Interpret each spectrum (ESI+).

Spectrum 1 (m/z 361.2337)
Dominant [over 60%] at m/z 84.0807 [C5H10N+], 361.2334 [C17H33N2O6+ precursor].
Major [25 to 60%] at m/z 86.0963 [C5H12N+], 123.0438 [C7H7O2+].
Minor [5 to 25%] at m/z 57.0335 [C3H5O+], 62.9733, 70.0651 [C4H8N+], 74.0599 [C3H8NO+], 87.0996, 110.0716, 130.0860 [C6H12NO2+], 172.1331 [C9H18NO2+], 301.2117 [C15H29N2O4+ (loss of C2H4O2)], 328.7777, 343.0792.
Annotation: C17H33N2O6+; most likely C17H32N2O6 as [M+H]+. No structure assigned. Likely class: Carboxylic acids and derivatives. (p = 0.88). RT 207 s.

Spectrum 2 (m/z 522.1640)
Dominant [over 60%] at m/z 147.0441 [C9H7O2+].
Major [25 to 60%] at m/z 123.0441 [C7H7O2+], 309.0966 [C15H17O7+].
Minor [5 to 25%] at m/z 69.0336 [C4H5O+], 72.0807, 85.0283 [C4H5O2+], 97.0285 [C5H5O2+], 107.0493 [C7H7O+], 119.0491 [C8H7O+], 165.0547 [C9H9O3+], 267.0858 [C13H15O6+].
Trace [up to 5%] at m/z 70.0652, 79.0542, 81.0333, 95.0496, 99.0439, 108.8500, 127.0392, 145.0494 [C6H9O4+], 150.0575, 273.0711, 374.2258.
Annotation: Tentative composition C21H32NO12S+. Likely class: Cinnamic acids and derivatives. (p = 0.65). RT 209 s.

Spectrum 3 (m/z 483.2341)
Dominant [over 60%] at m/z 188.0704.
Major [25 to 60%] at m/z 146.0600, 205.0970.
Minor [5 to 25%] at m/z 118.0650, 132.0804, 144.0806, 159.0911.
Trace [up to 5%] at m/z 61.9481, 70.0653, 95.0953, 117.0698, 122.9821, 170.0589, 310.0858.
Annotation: Candidate ion formulas, none certain: C23H35N2O9+ 0.59. Under C23H35N2O9+: peaks explained: 205.0970 C11H13N2O2+, 188.0704 C11H10NO2+, 159.0911 C10H11N2+, 146.0600 C9H8NO+, 144.0806 C10H10N+, 132.0804 C9H10N+, 118.0650 C8H8N+. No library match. RT 193 s.

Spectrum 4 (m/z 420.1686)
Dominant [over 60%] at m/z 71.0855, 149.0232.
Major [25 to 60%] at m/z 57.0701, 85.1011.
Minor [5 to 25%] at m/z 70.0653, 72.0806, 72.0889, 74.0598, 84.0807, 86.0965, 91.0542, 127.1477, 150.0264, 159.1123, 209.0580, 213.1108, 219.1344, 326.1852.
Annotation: By mass alone: 159.1123 C7H15N2O2+, 127.1477 C9H19+, 91.0542 C7H7+, 86.0965 C5H12N+, 85.1011 C6H13+, 84.0807 C5H10N+, 74.0598 C3H8NO+, 72.0806 C4H10N+, 71.0855 C5H11+, 70.0653 C4H8N+, 57.0701 C4H9+. Possible markers: 86.0965 (leucine or isoleucine immonium). Candidate ion formulas, none certain: C21H27ClN3O4+ 0.43. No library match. RT 235 s.

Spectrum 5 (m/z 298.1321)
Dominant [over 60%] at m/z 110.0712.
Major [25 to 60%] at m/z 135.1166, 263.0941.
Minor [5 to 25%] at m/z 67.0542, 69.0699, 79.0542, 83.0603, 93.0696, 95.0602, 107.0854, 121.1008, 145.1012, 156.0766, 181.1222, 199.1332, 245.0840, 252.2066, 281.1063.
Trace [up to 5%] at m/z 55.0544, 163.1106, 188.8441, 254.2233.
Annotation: Mass differences fit NH3 to 281.1063, H2O + NH3 to 263.0941. By mass alone: 156.0766 C6H10N3O2+, 145.1012 C11H13+, 135.1166 C10H15+, 121.1008 C9H13+, 110.0712 C5H8N3+, 107.0854 C8H11+, 95.0602 C5H7N2+, 93.0696 C7H9+, 83.0603 C4H7N2+, 79.0542 C6H7+, 69.0699 C5H9+, 67.0542 C5H7+. Possible markers: 110.0712 (histidine immonium). Candidate ion formulas, none certain: C14H21ClN3O2+ 0.13. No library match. RT 240 s.

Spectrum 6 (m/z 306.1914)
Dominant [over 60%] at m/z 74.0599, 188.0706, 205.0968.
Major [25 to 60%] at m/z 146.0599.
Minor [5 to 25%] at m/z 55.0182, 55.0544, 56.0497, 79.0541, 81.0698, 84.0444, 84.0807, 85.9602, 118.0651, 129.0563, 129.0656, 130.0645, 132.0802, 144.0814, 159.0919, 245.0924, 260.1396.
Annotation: By mass alone: 159.0919 C10H11N2+, 129.0656 C5H9N2O2+, 84.0807 C5H10N+, 84.0444 C4H6NO+, 81.0698 C6H9+, 79.0541 C6H7+, 74.0599 C3H8NO+, 56.0497 C3H6N+, 55.0544 C4H7+, 55.0182 C3H3O+. Formula: undetermined. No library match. RT 214 s.

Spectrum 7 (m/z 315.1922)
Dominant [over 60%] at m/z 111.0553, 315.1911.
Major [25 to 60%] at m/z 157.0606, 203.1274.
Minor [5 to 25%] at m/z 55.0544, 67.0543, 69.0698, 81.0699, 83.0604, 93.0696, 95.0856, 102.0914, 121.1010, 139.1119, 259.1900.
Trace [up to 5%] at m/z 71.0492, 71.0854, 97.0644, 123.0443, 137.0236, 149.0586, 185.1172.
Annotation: By mass alone: 157.0606 C6H9N2O3+, 139.1119 C9H15O+, 121.1010 C9H13+, 111.0553 C5H7N2O+, 102.0914 C5H12NO+, 95.0856 C7H11+, 93.0696 C7H9+, 83.0604 C4H7N2+, 81.0699 C6H9+, 69.0698 C5H9+, 67.0543 C5H7+, 55.0544 C4H7+. Formula: undetermined. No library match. RT 232 s.

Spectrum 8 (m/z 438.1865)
Dominant [over 60%] at m/z 70.0651 [C4H8N+].
Major [25 to 60%] at m/z 213.1232 [C10H17N2O3+].
Minor [5 to 25%] at m/z 116.0708 [C5H10NO2+], 137.0598 [C8H9O2+].
Trace [up to 5%] at m/z 60.0444, 72.0808, 85.0289, 93.0334, 95.0490, 123.0440, 127.0757, 136.0760, 162.0548, 180.0656, 201.0930, 277.1187, 305.1132 [C15H17N2O5+], 345.1322 [C19H21O6+ (loss of CH7N3O2)], 375.7041.
Annotation: C20H28N3O8+; most likely C20H27N3O8 as [M+H]+. No structure assigned. A better scan would help confirm this. (p = 0.84). RT 235 s.
Structure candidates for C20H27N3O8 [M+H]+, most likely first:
CC(=O)NC(C(=O)NC(CC(=O)O)C(=O)NC(Cc1ccc(O)cc1)C(=O)O)C(C)C (in silico) (0.18)
other (0.82)

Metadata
Organism or sample type: Mus musculus
MS platform: Q Exactive
Dataset: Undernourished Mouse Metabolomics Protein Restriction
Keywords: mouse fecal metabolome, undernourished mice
